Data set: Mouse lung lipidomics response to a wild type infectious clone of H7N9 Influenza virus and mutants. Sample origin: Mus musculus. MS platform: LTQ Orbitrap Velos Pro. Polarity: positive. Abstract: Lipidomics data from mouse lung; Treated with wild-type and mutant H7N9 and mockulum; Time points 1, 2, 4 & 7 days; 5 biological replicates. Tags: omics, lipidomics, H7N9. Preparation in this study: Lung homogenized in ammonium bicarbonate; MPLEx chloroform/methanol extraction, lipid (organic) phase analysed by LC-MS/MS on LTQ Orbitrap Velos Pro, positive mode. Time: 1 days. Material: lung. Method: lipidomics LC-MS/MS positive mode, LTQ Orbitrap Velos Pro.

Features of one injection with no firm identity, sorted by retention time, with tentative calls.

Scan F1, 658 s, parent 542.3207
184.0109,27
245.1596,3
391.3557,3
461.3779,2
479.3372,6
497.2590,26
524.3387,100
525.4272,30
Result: Ion formula probably C28H49NO7P+. A better scan would help confirm this. Some main peaks are unassigned, so the spectrum may be mixed.

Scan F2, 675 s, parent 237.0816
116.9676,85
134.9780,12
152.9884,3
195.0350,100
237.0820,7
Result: Likely calcium adduct ion: CaC8H21O3S+.

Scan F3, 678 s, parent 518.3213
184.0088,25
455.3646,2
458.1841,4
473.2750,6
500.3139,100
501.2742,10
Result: The ion is C26H49NO7P+. A better scan would help confirm this.

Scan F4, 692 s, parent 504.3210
319.1072,6 C17H20O4P+
375.1703,100 C21H28O4P+
431.2327,57 C25H36O4P+ loss of C4H11N
487.2947,15 C29H44O4P+ loss of NH3
Result: Ion formula probably C29H47NO4P+.
Ranked candidates for C29H43O4P [M+NH4]+: CC(C)(C)c1cc2c(c(C(C)(C)C)c1)OP(=O)(O)Oc1c(cc(C(C)(C)C)cc1C(C)(C)C)C2: 0.46; not listed: 0.54

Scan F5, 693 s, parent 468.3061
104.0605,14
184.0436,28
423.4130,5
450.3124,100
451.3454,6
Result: Ion formula probably C22H47NO7P+. Some main peaks are unassigned, so the spectrum may be mixed.

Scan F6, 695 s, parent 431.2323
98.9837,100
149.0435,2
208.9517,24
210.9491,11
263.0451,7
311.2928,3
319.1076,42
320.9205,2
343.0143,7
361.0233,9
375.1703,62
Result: Mass differences fit C4H8 to 375.1703. Ranked ion formulas (unconfirmed): C25H36O4P+ 0.13.

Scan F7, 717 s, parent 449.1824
97.0045,9 CH6O3P+
98.9838,2
117.0095,100
135.0199,2
147.0197,49 C5H8O3P+
149.0354,13 C5H10O3P+
159.0196,5 C6H8O3P+
165.0302,29 C5H10O4P+
179.0456,12 C6H12O4P+
197.0560,5
210.9906,4 C5H9O5P2+
211.0504,5 C10H12O3P+
213.0063,16 C5H11O5P2+
215.0819,6 C10H16O3P+
229.0015,2
243.0168,71 C6H13O6P2+
323.1751,4 C18H28O3P+
331.0838,3
353.1856,7 C19H30O4P+ loss of CH5O3P
361.0945,13 C15H23O6P2+ loss of C5H12O
371.1960,4
387.1465,4
417.1567,14 C19H31O6P2+ loss of CH4O
449.1824,5 C20H35O7P2+ precursor
Result: Ion formula probably C20H35O7P2+.

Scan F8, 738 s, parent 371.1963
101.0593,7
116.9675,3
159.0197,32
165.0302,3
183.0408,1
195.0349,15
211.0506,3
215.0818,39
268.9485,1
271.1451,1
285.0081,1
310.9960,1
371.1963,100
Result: Reads as metal adduct ion.

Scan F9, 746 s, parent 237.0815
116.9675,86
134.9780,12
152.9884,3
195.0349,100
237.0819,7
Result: Likely calcium adduct ion: CaC8H21O3S+.

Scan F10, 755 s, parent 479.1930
117.0094,65
127.0147,58 C2H8O4P+
147.0196,43 C5H8O3P+
159.0198,4 C6H8O3P+
161.0352,3
165.0301,12 C5H10O4P+
172.9752,2
179.0456,33 C6H12O4P+
188.9700,3
193.0613,5 C7H14O4P+
195.0403,10 C6H12O5P+
206.9804,6 C2H9O7P2+
209.0558,22 C7H14O5P+
211.0504,9 C10H12O3P+
215.0814,3
227.0663,12
243.0167,30 C6H13O6P2+
267.1122,3
273.0271,100 C7H15O7P2+
323.1750,12 C18H28O3P+
353.1855,19 C19H30O4P+
423.1308,9 C17H29O8P2+ loss of C4H8
447.1664,3
479.1917,26 C21H37O8P2+ precursor
Result: Ion C21H37O8P2+, likely [M+H]+ of C21H36O8P2; structure open.
Ranked candidates for C21H36O8P2 [M+H]+: COP(=O)(OC)OCC1(CO)COP(Oc2ccc(C(C)(C)C)cc2C(C)(C)C)OC1 (in silico): 0.13; not listed: 0.87

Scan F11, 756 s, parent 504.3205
91.0537,4
93.0695,4
95.0848,4
97.0648,2
100.1117,4
104.1065,6 C5H14NO+
105.0693,3
109.0996,3
119.0851,4 C9H11+
120.0881,3
121.1001,3
123.1166,2
124.9994,4
129.0539,3
133.1006,2
145.0996,2
146.9814,4
163.0154,3
184.0713,3
299.2584,3
319.1071,22 C17H20O4P+
363.2774,6
375.1699,100 C21H28O4P+
431.2326,20 C25H36O4P+ loss of C4H11N
444.2581,3
504.3278,5
Result: Ion formula probably C29H47NO4P+.

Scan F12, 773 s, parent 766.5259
117.0902,3
121.0642,19 C8H9O+
123.0799,2
131.0696,10 C6H11O3+
133.0852,100 C6H13O3+
135.0802,2
147.0797,16 C10H11O+
149.0951,8 C10H13O+
163.1102,3
165.0901,18 C10H13O2+
167.1048,3
175.0946,6
177.1110,22 C8H17O4+
184.0713,5
191.1047,5
193.1206,6 C12H17O2+
209.1164,6 C12H17O3+
211.1325,3
221.1382,3
247.2041,59 C17H27O+
273.2201,9 C19H29O+
289.2509,5 C20H33O+
291.2300,76 C19H31O2+
335.2594,3
Result: [M+NH4]+ of C39H72O13; a weak lead is CCCCCCCCCc1ccc(OCCOCCOCCOCCOCCOCCOCCOCCOCCOCCOCCOCCO)cc1 or something close to it. Class: Phenol ethers.
Ranked candidates for C39H72O13 [M+NH4]+: CCCCCCCCCc1ccc(OCCOCCOCCOCCOCCOCCOCCOCCOCCOCCOCCOCCO)cc1: 0.23; CCC(C)CCC(CC)c1ccc(OCCOCCOCCOCCOCCOCCOCCOCCOCCOCCOCCOCCO)cc1: 0.04; CCCCCCC(C)(C)c1ccc(OCCOCCOCCOCCOCCOCCOCCOCCOCCOCCOCCOCCO)cc1: 0.03; not listed: 0.70

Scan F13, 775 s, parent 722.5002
116.0698,4
121.0642,18 C8H9O+
128.0699,9
131.0697,9 C6H11O3+
133.0851,100 C6H13O3+
135.0799,2
147.0796,13 C10H11O+
149.0952,6 C10H13O+
163.1109,5 C11H15O+
165.0898,15 C10H13O2+
167.1060,3
173.1274,22
175.0954,3
177.1110,17 C8H17O4+
184.0727,4
191.1052,5 C12H15O2+
193.1209,3
209.1164,6 C12H17O3+
211.1305,2
221.1379,2
235.1309,2
247.2040,53 C17H27O+
273.2199,7 C19H29O+
274.1743,37
289.2509,4 C20H33O+
291.2302,75 C19H31O2+
335.2555,3
Result: [M+NH4]+ of C37H68O12; a weak lead is CCCCCCCCCc1ccc(OCCOCCOCCOCCOCCOCCOCCOCCOCCOCCOCCO)cc1 or something close to it. Class: Phenol ethers.
Ranked candidates for C37H68O12 [M+NH4]+: CCCCCCCCCc1ccc(OCCOCCOCCOCCOCCOCCOCCOCCOCCOCCOCCO)cc1: 0.22; CCCCCCC(C)(C)c1ccc(OCCOCCOCCOCCOCCOCCOCCOCCOCCOCCOCCO)cc1: 0.05; CCC(C)CCC(CC)c1ccc(OCCOCCOCCOCCOCCOCCOCCOCCOCCOCCOCCO)cc1: 0.05; CCCCCC(C)(CC)c1ccc(OCCOCCOCCOCCOCCOCCOCCOCCOCCOCCOCCO)cc1: 0.04; not listed: 0.64

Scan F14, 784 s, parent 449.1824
97.0045,9 CH6O3P+
98.9838,2
117.0095,100
135.0200,3
147.0197,46 C5H8O3P+
149.0354,12 C5H10O3P+
159.0196,5 C6H8O3P+
165.0302,29 C5H10O4P+
179.0456,11 C6H12O4P+
197.0561,5
210.9905,4 C5H9O5P2+
211.0502,3
213.0063,16 C5H11O5P2+
215.0817,6 C10H16O3P+
243.0168,72 C6H13O6P2+
323.1757,3
331.0838,3
353.1849,5 C19H30O4P+ loss of CH5O3P
361.0947,12 C15H23O6P2+ loss of C5H12O
371.1961,4
387.1465,5 C18H29O5P2+ loss of C2H6O2
417.1567,14 C19H31O6P2+ loss of CH4O
449.1819,5 C20H35O7P2+ precursor
Result: Ion formula probably C20H35O7P2+.

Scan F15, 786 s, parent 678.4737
121.0642,20 C8H9O+
131.0696,8 C6H11O3+
133.0852,100 C6H13O3+
135.0799,2
147.0796,12 C10H11O+
149.0953,7 C10H13O+
163.1113,3
165.0901,22 C10H13O2+
167.1055,2
175.0958,4 C8H15O4+
177.1112,20 C8H17O4+
191.1054,5 C12H15O2+
193.1211,4
209.1158,8 C12H17O3+
221.1372,2
247.2042,51 C17H27O+
273.2197,7 C19H29O+
289.2510,4
291.2303,76 C19H31O2+
335.2551,3
Result: [M+NH4]+ of C35H64O11; a weak lead is CCCCCCCCCc1ccc(OCCOCCOCCOCCOCCOCCOCCOCCOCCOCCO)cc1 or something close to it.
Ranked candidates for C35H64O11 [M+NH4]+: CCCCCCCCCc1ccc(OCCOCCOCCOCCOCCOCCOCCOCCOCCOCCO)cc1: 0.18; CC(C)CC(C)CC(C)c1ccc(OCCOCCOCCOCCOCCOCCOCCOCCOCCOCCO)cc1: 0.06; CCC(C)CCC(CC)c1ccc(OCCOCCOCCOCCOCCOCCOCCOCCOCCOCCO)cc1: 0.06; CCCCCCC(C)(C)c1ccc(OCCOCCOCCOCCOCCOCCOCCOCCOCCOCCO)cc1: 0.04; CC(C)CCCCCCc1ccc(OCCOCCOCCOCCOCCOCCOCCOCCOCCOCCO)cc1: 0.03; not listed: 0.63

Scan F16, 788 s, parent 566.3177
104.1066,54 C5H14NO+
146.9810,21 C2H5NaO4P+
361.2714,3
383.2537,5
463.2198,4
507.2453,100 C25H41NaO7P+ loss of C3H9N
Result: Likely the lipid LPC 20:4 (C28H50NO7P, [M+Na]+).

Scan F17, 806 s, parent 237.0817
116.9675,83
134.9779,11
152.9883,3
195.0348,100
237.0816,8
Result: Likely calcium adduct ion: CaC8H21O3S+.

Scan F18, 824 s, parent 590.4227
100.1118,2
104.1065,6
121.0643,30 C8H9O+
131.0694,5 C6H11O3+
133.0853,100
135.0800,2
147.0797,16 C10H11O+
149.0954,6 C10H13O+
163.1107,5 C11H15O+
165.0902,37 C10H13O2+
167.1060,2
175.0953,3
177.1113,21
191.1054,6 C12H15O2+
193.1216,3
209.1158,14 C12H17O3+
211.1328,3
221.1378,2
247.2042,53 C17H27O+
273.2194,6 C19H29O+
289.2507,2
291.2303,78 C19H31O2+
317.2472,3
335.2566,5
447.2523,4
531.2453,11
573.3981,2
Result: [M+NH4]+ of C31H56O9; a weak lead is CCCCCCCCCc1ccc(OCCOCCOCCOCCOCCOCCOCCOCCO)cc1 or something close to it.
Ranked candidates for C31H56O9 [M+NH4]+: CCCCCCCCCc1ccc(OCCOCCOCCOCCOCCOCCOCCOCCO)cc1: 0.26; CCCCCCC(C)(C)c1ccc(OCCOCCOCCOCCOCCOCCOCCOCCO)cc1: 0.08; CCCCC(CCCC)c1ccc(OCCOCCOCCOCCOCCOCCOCCOCCO)cc1: 0.04; CCC(C)CCC(CC)c1ccc(OCCOCCOCCOCCOCCOCCOCCOCCO)cc1: 0.04; not listed: 0.58

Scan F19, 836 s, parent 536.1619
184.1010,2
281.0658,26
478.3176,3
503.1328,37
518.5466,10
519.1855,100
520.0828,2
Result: Reads as siloxane background ion. A better scan would help confirm this.
